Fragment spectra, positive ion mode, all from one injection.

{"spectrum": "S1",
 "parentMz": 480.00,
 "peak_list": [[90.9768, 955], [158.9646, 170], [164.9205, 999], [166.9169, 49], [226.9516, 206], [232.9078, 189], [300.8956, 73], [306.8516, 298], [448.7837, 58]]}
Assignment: Reads as inorganic or metal-containing ion. RT = 1.1 min

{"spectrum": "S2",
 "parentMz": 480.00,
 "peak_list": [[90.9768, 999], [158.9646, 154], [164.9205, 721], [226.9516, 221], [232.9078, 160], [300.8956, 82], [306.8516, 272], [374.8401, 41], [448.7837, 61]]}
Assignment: Reads as inorganic or metal-containing ion. RT = 1.1 min

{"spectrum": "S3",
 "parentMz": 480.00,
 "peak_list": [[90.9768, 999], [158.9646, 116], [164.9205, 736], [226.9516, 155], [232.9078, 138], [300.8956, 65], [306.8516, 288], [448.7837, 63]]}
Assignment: Reads as inorganic or metal-containing ion. RT = 1.1 min

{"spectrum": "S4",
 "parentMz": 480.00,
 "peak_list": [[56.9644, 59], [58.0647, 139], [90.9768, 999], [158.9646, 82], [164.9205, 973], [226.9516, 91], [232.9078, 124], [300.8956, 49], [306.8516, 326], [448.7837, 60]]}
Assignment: Reads as inorganic or metal-containing ion. RT = 1.1 min

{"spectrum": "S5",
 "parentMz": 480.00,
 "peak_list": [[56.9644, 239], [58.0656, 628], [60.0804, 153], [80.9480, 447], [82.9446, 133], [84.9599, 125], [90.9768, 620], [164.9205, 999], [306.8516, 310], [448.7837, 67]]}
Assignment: Reads as inorganic or metal-containing ion. A better scan would help confirm this. RT = 1.1 min

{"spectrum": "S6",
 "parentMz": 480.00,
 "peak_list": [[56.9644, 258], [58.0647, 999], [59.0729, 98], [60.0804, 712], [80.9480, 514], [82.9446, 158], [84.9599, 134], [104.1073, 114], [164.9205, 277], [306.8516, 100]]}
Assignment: Reads as inorganic or metal-containing ion. A better scan would help confirm this. RT = 1.2 min

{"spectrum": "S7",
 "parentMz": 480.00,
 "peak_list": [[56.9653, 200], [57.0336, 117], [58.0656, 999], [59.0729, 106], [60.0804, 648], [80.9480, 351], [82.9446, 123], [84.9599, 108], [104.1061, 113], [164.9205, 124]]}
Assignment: Reads as inorganic or metal-containing ion. A better scan would help confirm this. RT = 1.2 min

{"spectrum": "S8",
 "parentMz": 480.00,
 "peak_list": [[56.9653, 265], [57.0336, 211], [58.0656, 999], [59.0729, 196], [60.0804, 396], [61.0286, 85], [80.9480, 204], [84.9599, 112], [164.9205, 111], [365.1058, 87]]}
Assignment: Reads as inorganic or metal-containing ion. A better scan would help confirm this. RT = 1.2 min

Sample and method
Organism listed for the study: Water
Sample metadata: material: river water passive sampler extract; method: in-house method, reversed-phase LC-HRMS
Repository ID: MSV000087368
